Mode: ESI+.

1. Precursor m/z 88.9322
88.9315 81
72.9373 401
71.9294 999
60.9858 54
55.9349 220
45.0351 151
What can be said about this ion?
Reads as inorganic or metal-containing ion. (p = 0.80).

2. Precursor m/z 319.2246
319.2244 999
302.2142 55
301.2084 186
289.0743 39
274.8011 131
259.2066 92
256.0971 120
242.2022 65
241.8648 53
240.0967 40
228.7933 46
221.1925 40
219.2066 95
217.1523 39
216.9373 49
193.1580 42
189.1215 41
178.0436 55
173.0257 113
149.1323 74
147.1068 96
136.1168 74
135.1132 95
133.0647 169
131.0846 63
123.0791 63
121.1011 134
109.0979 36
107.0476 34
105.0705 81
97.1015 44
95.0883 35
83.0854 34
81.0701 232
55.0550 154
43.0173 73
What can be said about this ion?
Small ions: 149.1323 C11H17+, 131.0846 C10H11+, 121.1011 C9H13+, 97.1015 C7H13+, 83.0854 C6H11+, 81.0701 C6H9+, 43.0173 C2H3O+.

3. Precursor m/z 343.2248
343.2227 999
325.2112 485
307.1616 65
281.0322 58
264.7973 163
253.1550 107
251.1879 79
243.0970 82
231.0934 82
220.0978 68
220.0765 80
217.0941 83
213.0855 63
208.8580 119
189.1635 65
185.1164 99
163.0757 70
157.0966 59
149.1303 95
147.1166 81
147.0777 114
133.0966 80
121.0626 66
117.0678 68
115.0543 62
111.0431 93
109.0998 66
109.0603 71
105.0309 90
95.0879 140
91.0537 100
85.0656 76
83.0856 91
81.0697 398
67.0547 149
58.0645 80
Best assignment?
Best ion formula, uncertain: C20H32NaO3+.

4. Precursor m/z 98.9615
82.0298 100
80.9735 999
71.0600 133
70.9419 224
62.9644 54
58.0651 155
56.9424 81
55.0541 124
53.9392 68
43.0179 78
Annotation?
Reads as inorganic or metal-containing ion. (p = 0.80).

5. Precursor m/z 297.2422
279.2316 98 C18H31O2+ (loss of H2O)
261.2198 65 C18H29O+ (loss of 2 H2O)
243.2084 67
165.1276 112 C11H17O+
161.1319 40 C12H17+
153.1268 86 C10H17O+
147.1155 325 C11H15+
135.1150 72
127.1107 48 C8H15O+
121.0998 43
119.0859 101 C9H11+
109.1017 92 C8H13+
107.0850 105 C8H11+
105.0674 42
99.0804 758 C6H11O+
95.0856 156 C7H11+
93.0691 78 C7H9+
83.0852 58 C6H11+
81.0701 239 C6H9+
79.0541 70 C6H7+
71.0856 999 C5H11+
69.0696 48 C5H9+
67.0543 157 C5H7+
57.0697 41 C4H9+
55.0547 60 C4H7+
43.0545 382 C3H7+
Best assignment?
Ion C18H33O3+, likely [M+H]+ of C18H32O3; structure open. Class: Fatty Acyls. (p = 0.82).

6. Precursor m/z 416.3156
416.3127 648 C26H42NO3+ precursor
341.2817 505 C24H37O+ (loss of C2H5NO2)
323.2710 538
323.2365 41 C23H31O+ (loss of C3H11NO2)
266.1748 58 C15H24NO3+
241.1928 52
240.1543 43
232.0918 51
231.1764 56
226.1448 66
219.1736 43 C15H23O+
215.1795 68 C16H23+
213.1627 125 C16H21+
201.1627 65 C15H21+
199.1467 46 C15H19+
191.1429 46 C13H19O+
189.1579 54
187.1475 87 C14H19+
177.1625 40 C13H21+
177.1237 46
175.1449 42
163.1485 104 C12H19+
161.1300 75
158.0810 65 C7H12NO3+ (piece *C(C)CCC(=O)NCC(=O)O)
149.1325 80 C11H17+
145.1010 105 C11H13+
135.1165 52 C10H15+
121.1012 130 C9H13+
107.0851 48 C8H11+
85.0649 83 C5H9O+
81.0676 54
76.0392 999 C2H6NO2+
72.0462 43
Identity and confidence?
Likely Glycolithocholic acid, CC(CCC(=O)NCC(=O)O)C1CCC2C3CCC4CC(O)CCC4(C)C3CCC12C (C26H43NO4, [M+H-H2O]+). Class: Steroids and steroid derivatives. (p = 0.79).
Chance of each structure for C26H43NO4 [M+H-H2O]+: Glycolithocholic acid, CC(CCC(=O)NCC(=O)O)C1CCC2C3CCC4CC(O)CCC4(C)C3CCC12C, p=0.79 | none of these, p=0.21

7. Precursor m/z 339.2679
339.2655 977 C24H35O+ precursor
322.2660 57
321.2556 999 C24H33+ (loss of H2O)
279.2065 66
265.2479 53
265.1947 91 C20H25+ (loss of C4H10O)
229.1946 105 C17H25+
229.1565 62
225.1594 119
213.1620 65
211.1426 60
201.1632 68 C15H21+
183.1182 52
175.1460 59
167.1081 66
165.1240 68
161.1308 57
159.1148 83
157.0978 93
155.0843 72 C12H11+
151.1125 103
149.1351 83
137.0928 56
135.1133 68
125.0974 68
121.1015 115 C9H13+
119.0845 56 C9H11+
112.0745 57
109.1002 176 C8H13+
97.0634 60
95.0853 65 C7H11+
85.0649 79 C5H9O+
81.0699 166 C6H9+
79.0515 61
69.0699 75 C5H9+
67.0534 103 C5H7+
Best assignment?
Best ion formula, uncertain: C24H35O+. (p = 0.77).

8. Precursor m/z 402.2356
402.2344 53 C18H38NNaO5P+ precursor
384.2288 50
305.2621 72
304.2597 999 C18H35NNaO+ (loss of H3PO4)
283.2632 62
264.2666 237 C16H35NNa+
120.9658 933
What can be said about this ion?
Probably SPBP 18:1;O2, C18H38NO5P, as [M+Na]+. (p = 0.86).

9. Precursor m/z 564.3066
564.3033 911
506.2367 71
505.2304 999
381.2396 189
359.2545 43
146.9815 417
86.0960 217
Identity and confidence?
Losses from the precursor: C3H9N to 505.2304. Small ions: 86.0960 C5H12N+.

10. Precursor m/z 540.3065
540.3048 612 C26H48NNaO7P+ precursor
482.2327 124
481.2314 999 C23H39NaO7P+ (loss of C3H9N)
365.3233 73
364.3184 271 C21H43NNaO2+
357.2368 62
335.2562 80
146.9809 312 C2H5NaO4P+
86.0963 288 C5H12N+
57.0345 41
What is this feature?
A weak lead: LPC 18:3, C26H48NO7P, [M+Na]+. The call may need more than this one scan. (p = 0.51).

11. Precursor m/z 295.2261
277.2148 534 C18H29O2+ (loss of H2O)
259.2024 151
249.2207 251 C17H29O+ (loss of CH2O2)
241.1925 143
199.1476 159 C15H19+ (loss of C3H12O3)
185.1300 191
175.1468 160 C13H19+
161.1313 528 C12H17+
151.1109 734 C10H15O+
149.1302 165
147.1145 158
135.1160 625 C10H15+
133.1006 579 C10H13+
123.1155 235
121.1010 265 C9H13+
109.1014 456 C8H13+
109.0641 143 C7H9O+
107.0846 442 C8H11+
105.0705 643 C8H9+
97.0999 349
95.0856 575 C7H11+
95.0496 738 C6H7O+
93.0699 663 C7H9+
91.0540 330 C7H7+
85.0992 145
83.0854 473 C6H11+
83.0480 305 C5H7O+
81.0702 627 C6H9+
81.0343 241
79.0541 492 C6H7+
69.0699 999 C5H9+
67.0544 612 C5H7+
57.0702 195 C4H9+
55.0545 785 C4H7+
55.0180 239 C3H3O+
43.0545 365 C3H7+
What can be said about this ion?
A weak lead: FA 18:3;O, C18H30O3, [M+H]+. (p = 0.55).

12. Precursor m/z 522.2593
522.2568 519 C25H42NNaO7P+ precursor
480.2168 88
479.2150 999 C23H37NaO7P+ (loss of C2H5N)
381.2380 344 C23H34NaO3+
359.2553 177 C21H36NaO3+
164.0081 619 C2H8NNaO4P+
145.9966 96 C2H6NNaO3P+
120.9661 267
Identity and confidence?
A weak lead: LPE 20:5, C25H42NO7P, [M+Na]+. (p = 0.50).

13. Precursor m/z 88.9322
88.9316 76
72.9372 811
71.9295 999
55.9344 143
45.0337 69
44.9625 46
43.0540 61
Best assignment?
Reads as inorganic or metal-containing ion. (p = 0.80).

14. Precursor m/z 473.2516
473.2495 999 C25H38NaO7+ precursor
217.0302 100
199.0203 769 C6H8NaO6+
181.0088 77
162.9995 82 C6H4NaO4+
Identity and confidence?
Tentatively CC12C=CCC1C1CCC3CC(OC4OC(C(=O)O)C(O)C(O)C4O)CCC3(C)C1CC2 or a related isomer (C25H38O7, [M+Na]+). (p = 0.51).
Chance of each structure for C25H38O7 [M+Na]+: CC12C=CCC1C1CCC3CC(OC4OC(C(=O)O)C(O)C(O)C4O)CCC3(C)C1CC2, p=0.51 | none of these, p=0.49

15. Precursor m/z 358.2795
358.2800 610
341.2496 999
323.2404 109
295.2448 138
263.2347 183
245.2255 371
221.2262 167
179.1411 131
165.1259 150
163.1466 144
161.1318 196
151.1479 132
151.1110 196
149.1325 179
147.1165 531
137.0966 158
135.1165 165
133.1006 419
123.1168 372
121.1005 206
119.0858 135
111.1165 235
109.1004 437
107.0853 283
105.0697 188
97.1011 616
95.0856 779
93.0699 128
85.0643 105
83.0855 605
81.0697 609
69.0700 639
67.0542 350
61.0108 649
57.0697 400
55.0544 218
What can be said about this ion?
Small ions: 151.1479 C11H19+, 149.1325 C11H17+, 147.1165 C11H15+, 135.1165 C10H15+, 133.1006 C10H13+, 123.1168 C9H15+, 121.1005 C9H13+, 119.0858 C9H11+, 111.1165 C8H15+, 109.1004 C8H13+, 107.0853 C8H11+, 105.0697 C8H9+, 97.1011 C7H13+, 95.0856 C7H11+, 93.0699 C7H9+, 83.0855 C6H11+, 81.0697 C6H9+, 69.0700 C5H9+, 67.0542 C5H7+, 57.0697 C4H9+, 55.0544 C4H7+.

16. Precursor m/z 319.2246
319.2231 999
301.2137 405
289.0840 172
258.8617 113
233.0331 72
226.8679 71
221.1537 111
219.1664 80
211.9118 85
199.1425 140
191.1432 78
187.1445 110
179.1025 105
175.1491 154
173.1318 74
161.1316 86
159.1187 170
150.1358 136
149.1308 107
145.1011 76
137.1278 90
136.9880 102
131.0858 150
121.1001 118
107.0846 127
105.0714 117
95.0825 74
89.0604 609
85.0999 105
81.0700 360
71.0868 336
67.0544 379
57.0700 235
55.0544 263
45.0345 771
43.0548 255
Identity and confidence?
Losses from the precursor: H2O to 301.2137. Small ions: 173.1318 C13H17+, 161.1316 C12H17+, 107.0846 C8H11+, 81.0700 C6H9+, 67.0544 C5H7+, 57.0700 C4H9+, 55.0544 C4H7+, 43.0548 C3H7+.

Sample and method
Source: Homo sapiens
Instrument: 6545 Q-TOF LC/MS
Study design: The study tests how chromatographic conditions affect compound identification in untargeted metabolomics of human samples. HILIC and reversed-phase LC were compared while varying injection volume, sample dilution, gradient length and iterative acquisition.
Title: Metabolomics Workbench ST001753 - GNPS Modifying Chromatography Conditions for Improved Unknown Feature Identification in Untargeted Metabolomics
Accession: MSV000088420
